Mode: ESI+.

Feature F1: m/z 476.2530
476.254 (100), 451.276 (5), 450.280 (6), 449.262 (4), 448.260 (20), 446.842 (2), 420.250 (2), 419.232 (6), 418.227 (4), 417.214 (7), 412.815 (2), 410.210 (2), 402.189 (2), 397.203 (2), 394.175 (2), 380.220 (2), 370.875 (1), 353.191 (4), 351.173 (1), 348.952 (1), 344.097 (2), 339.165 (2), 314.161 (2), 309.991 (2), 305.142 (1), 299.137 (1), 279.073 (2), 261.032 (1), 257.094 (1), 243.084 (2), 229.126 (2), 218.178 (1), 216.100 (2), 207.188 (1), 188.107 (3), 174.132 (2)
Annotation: Tentative composition C28H34N3O4+. RT 4.2 min.

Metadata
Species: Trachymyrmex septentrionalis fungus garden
Mass spectrometer: maXis
Extract: dichloromethane/methanol
Method: C18 reversed phase, ESI, maXis Q-TOF
Material: fungus garden
Title: NSF T septentrionalis Fungus Gardens Extracts 01
